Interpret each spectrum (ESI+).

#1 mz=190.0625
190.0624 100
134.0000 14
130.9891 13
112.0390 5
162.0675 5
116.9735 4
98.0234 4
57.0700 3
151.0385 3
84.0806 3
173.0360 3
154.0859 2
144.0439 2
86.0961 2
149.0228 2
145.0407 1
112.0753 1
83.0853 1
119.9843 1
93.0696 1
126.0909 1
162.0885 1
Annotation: Best ion formula, uncertain: C8H13ClNO2+. Estimated probability 0.76. Elutes at 3.1 min.
Peaks: m/z 57.0700 C4H9+; m/z 83.0853 C6H11+; m/z 84.0806 C5H10N+; m/z 86.0961 C5H12N+; m/z 93.0696 C7H9+ (CH4ClNO2 lost); m/z 98.0234 C4H4NO2+ (C4H9Cl lost); m/z 112.0390 C5H6NO2+ (C3H7Cl lost); m/z 112.0753 C6H10NO+ (C2H3ClO lost); m/z 116.9735 C4H2ClO2+ (C4H11N lost); m/z 119.9843 C3H3ClNO2+ (C5H10 lost); m/z 126.0909 C7H12NO+ (CHClO lost); m/z 130.9891 C5H4ClO2+ (C3H9N lost); m/z 134.0000 C4H5ClNO2+ (C4H8 lost); m/z 145.0407 C7H10ClO+ (CH3NO lost); m/z 154.0859 C8H12NO2+ (HCl lost); m/z 162.0675 C7H13ClNO+ (CO lost); m/z 173.0360 C8H10ClO2+ (NH3 lost); m/z 190.0624 C8H13ClNO2+ (precursor)

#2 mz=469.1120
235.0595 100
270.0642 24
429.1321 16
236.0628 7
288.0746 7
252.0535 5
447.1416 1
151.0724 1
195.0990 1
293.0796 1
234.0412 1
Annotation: Best ion formula, uncertain: C24H21O10+. Another ion of the same compound would help confirm this. Estimated probability 0.70. Elutes at 3.1 min.
Peaks: m/z 235.0595 C12H11O5+

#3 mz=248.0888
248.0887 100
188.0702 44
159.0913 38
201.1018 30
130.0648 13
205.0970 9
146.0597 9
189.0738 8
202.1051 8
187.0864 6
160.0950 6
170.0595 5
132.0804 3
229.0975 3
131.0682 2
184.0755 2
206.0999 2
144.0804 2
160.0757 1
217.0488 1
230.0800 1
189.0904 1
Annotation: Best ion formula, uncertain: C11H15NNaO4+. This scan alone may not settle the call. Elutes at 3.1 min.

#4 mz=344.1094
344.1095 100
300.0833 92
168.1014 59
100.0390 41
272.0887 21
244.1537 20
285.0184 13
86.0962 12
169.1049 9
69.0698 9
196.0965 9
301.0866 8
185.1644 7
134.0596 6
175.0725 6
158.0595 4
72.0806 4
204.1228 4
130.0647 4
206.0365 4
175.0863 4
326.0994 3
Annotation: Best ion formula, uncertain: C16H19NNaO6+. Another ion of the same compound would help confirm this. Estimated probability 0.54. Elutes at 3.1 min.
Peaks: m/z 69.0698 C5H9+; m/z 72.0806 C4H10N+; m/z 86.0962 C5H12N+; m/z 100.0390 C4H6NO2+; m/z 130.0647 C9H8N+; m/z 134.0596 C8H8NO+; m/z 158.0595 C10H8NO+; m/z 168.1014 C9H14NO2+; m/z 175.0725 C9H12NaO2+; m/z 196.0965 C10H14NO3+; m/z 272.0887 C13H15NNaO4+ (C3H4O2 lost); m/z 300.0833 C14H15NNaO5+ (C2H4O lost); m/z 344.1095 C16H19NNaO6+ (precursor)

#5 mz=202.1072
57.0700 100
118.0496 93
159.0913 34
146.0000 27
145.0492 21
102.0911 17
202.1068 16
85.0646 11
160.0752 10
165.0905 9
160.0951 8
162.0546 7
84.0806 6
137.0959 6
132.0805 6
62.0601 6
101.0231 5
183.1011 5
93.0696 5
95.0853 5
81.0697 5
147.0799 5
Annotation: Best ion formula, uncertain: C9H16NO4+. Estimated probability 0.78. Elutes at 3.2 min.
Peaks: m/z 57.0700 C4H9+; m/z 62.0601 C2H8NO+; m/z 81.0697 C6H9+; m/z 84.0806 C5H10N+; m/z 85.0646 C5H9O+; m/z 93.0696 C7H9+; m/z 95.0853 C7H11+; m/z 101.0231 C4H5O3+; m/z 102.0911 C5H12NO+; m/z 118.0496 C4H8NO3+ (C5H8O lost); m/z 145.0492 C6H9O4+ (C3H7N lost); m/z 202.1068 C9H16NO4+ (precursor)

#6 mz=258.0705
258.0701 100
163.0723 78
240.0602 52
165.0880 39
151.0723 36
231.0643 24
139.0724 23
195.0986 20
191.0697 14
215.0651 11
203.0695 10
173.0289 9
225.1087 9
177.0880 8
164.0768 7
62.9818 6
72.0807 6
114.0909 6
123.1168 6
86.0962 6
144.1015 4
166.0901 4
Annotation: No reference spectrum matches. No confident formula. Precursor loses H2O to 240.0602, HNCO to 215.0651. Fragments with one fitting formula: 72.0807 C4H10N+. Elutes at 3.2 min.

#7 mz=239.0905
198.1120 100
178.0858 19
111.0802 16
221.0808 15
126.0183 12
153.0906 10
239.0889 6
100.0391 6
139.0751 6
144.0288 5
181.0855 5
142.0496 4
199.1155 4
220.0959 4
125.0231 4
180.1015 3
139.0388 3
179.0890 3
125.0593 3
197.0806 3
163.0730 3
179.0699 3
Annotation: Ion C12H15O5+, likely [M+H]+ of C12H14O5; structure open. Much of the strong signal is not assigned to this ion. Elutes at 3.2 min.

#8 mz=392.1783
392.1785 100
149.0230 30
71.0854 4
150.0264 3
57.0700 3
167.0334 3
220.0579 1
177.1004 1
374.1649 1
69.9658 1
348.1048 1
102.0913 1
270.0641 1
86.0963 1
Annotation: Ion C17H27N3NaO6+, likely [M+Na]+ of C17H27N3O6; structure open. Another ion of the same compound would help confirm this. Estimated probability 0.84. Elutes at 3.2 min.
Peaks: m/z 57.0700 C4H9+; m/z 71.0854 C5H11+; m/z 149.0230 C8H5O3+; m/z 167.0334 C8H7O4+; m/z 220.0579 C9H11NNaO4+; m/z 392.1785 C17H27N3NaO6+ (precursor)

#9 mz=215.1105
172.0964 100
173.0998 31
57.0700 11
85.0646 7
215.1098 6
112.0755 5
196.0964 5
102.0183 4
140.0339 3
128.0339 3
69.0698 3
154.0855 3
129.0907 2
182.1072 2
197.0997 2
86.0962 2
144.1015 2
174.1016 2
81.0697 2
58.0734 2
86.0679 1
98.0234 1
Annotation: Composition C10H16NO4+; not identified further. The selected precursor is its M+1 isotope peak. Estimated probability 0.97. Elutes at 3.2 min.

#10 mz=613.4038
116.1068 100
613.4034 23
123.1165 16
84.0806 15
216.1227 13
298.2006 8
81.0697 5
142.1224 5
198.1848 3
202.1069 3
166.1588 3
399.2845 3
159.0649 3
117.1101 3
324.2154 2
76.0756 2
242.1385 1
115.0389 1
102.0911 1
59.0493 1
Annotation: Best ion formula, uncertain: C32H57N2O9+. Estimated probability 0.78. Elutes at 3.2 min.
Peaks: m/z 81.0697 C6H9+; m/z 84.0806 C5H10N+; m/z 116.1068 C6H14NO+; m/z 123.1165 C9H15+; m/z 142.1224 C8H16NO+; m/z 216.1227 C10H18NO4+; m/z 298.2006 C16H28NO4+; m/z 613.4034 C32H57N2O9+ (precursor)

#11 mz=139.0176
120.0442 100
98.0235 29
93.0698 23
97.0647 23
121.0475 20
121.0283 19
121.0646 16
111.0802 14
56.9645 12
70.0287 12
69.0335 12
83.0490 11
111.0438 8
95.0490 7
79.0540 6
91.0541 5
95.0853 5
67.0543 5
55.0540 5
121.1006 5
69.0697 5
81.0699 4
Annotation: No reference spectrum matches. No confident formula. Elutes at 3.2 min.

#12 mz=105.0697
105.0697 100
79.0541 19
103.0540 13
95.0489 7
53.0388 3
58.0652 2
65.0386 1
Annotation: Composition C8H9+; not identified further. Elutes at 3.2 min.

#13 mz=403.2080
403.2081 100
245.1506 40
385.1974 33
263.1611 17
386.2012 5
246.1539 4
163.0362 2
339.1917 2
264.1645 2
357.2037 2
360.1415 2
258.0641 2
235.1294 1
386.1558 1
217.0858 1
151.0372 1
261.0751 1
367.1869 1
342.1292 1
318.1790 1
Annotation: Ion C21H32NaO6+, likely [M+Na]+ of C21H32O6; structure open. Estimated probability 0.74. Elutes at 3.2 min.
Peaks: m/z 163.0362 C7H8NaO3+; m/z 245.1506 C14H22NaO2+; m/z 263.1611 C14H24NaO3+; m/z 339.1917 C20H28NaO3+ (CH2O2 + H2O lost); m/z 385.1974 C21H30NaO5+ (H2O lost); m/z 403.2081 C21H32NaO6+ (precursor)

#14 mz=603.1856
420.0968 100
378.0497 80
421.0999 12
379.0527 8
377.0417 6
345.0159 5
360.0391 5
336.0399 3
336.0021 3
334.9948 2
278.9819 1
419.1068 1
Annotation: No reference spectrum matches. Formula candidates: C31H33ClN2NaO7+ 0.10. Elutes at 3.3 min.

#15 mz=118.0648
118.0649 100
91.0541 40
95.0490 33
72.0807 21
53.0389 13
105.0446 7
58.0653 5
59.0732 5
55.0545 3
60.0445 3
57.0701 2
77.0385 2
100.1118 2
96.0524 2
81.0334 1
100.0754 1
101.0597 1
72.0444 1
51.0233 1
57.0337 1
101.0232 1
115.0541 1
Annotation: Best ion formula, uncertain: C8H8N+. Elutes at 3.3 min.

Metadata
Sample origin: Alternaria
MS platform: Q Exactive
Preparation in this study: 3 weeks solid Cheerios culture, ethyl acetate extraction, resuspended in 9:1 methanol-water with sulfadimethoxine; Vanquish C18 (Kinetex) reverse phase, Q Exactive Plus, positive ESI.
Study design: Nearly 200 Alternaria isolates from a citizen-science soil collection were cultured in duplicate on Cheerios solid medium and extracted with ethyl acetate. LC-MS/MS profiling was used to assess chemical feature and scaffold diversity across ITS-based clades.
Material: fungal culture extract
Time: 3 weeks
Method: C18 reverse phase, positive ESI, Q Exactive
Extract: ethyl acetate
Project: Chemical and Genetic Fungal Diversity
Keywords: LCMS, ALTERNARIA
Accession: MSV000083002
